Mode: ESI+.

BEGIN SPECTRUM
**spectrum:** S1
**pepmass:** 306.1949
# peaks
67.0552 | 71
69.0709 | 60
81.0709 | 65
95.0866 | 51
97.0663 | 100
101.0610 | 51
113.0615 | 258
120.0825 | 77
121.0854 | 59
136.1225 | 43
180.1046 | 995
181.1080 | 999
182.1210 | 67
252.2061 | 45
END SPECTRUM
By mass alone: 101.0610 C5H9O2+, 95.0866 C7H11+, 81.0709 C6H9+, 69.0709 C5H9+, 67.0552 C5H7+. RT = 5.4 min

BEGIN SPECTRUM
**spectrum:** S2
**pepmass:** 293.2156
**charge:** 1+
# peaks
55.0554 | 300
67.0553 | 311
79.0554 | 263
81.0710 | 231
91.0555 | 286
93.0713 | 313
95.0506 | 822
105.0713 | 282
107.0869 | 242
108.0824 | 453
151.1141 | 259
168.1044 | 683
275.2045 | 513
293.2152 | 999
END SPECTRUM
Neutral losses: H2O to 275.2045. By mass alone: 81.0710 C6H9+, 79.0554 C6H7+, 67.0553 C5H7+, 55.0554 C4H7+. RT = 5.3 min

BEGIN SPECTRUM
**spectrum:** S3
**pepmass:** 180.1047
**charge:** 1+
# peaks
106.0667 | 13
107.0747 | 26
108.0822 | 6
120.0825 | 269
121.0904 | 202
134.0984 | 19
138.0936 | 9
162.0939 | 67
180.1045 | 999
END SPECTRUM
Neutral losses: H2O to 162.0939, C2H4O2 to 120.0825. RT = 5.3 min

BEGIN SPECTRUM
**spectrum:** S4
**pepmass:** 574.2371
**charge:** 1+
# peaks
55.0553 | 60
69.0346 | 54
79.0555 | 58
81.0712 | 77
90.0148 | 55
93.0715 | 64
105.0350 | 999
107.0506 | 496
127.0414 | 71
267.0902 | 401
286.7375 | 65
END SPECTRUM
By mass alone: 69.0346 C4H5O+, 55.0553 C4H7+. RT = 5.4 min

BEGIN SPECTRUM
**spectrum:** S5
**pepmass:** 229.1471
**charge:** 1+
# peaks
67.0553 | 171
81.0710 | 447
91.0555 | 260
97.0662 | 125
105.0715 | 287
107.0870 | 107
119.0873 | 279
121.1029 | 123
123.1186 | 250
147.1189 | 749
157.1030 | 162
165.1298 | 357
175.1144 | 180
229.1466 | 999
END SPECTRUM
Neutral losses: 3 H2O to 175.1144, CH2O2 + H2O to 165.1298. By mass alone: 81.0710 C6H9+, 67.0553 C5H7+. RT = 5.3 min

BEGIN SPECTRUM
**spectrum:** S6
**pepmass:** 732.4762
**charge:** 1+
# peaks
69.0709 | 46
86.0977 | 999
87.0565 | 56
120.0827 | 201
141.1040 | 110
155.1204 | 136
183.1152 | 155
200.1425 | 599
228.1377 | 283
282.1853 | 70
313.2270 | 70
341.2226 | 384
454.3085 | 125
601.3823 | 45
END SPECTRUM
By mass alone: 87.0565 C3H7N2O+, 86.0977 C5H12N+. Commonly read as 86.0977 (leucine or isoleucine immonium), though other structures fit. RT = 5.4 min

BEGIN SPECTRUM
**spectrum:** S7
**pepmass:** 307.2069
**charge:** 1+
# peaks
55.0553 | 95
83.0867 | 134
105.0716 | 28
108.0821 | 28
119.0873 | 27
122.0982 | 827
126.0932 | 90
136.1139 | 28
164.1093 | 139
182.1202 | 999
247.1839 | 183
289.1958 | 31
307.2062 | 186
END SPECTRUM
Neutral losses: C2H4O2 to 247.1839. By mass alone: 83.0867 C6H11+, 55.0553 C4H7+. RT = 5.4 min

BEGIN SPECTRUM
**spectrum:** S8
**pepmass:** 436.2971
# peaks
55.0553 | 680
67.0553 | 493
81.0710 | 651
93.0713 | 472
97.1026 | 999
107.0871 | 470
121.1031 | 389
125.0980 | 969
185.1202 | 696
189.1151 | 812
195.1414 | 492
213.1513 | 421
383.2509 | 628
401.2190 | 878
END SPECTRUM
By mass alone: 81.0710 C6H9+, 67.0553 C5H7+, 55.0553 C4H7+. RT = 5.4 min

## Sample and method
Sample origin: Mus musculus
Mass spectrometer: Q Exactive
Study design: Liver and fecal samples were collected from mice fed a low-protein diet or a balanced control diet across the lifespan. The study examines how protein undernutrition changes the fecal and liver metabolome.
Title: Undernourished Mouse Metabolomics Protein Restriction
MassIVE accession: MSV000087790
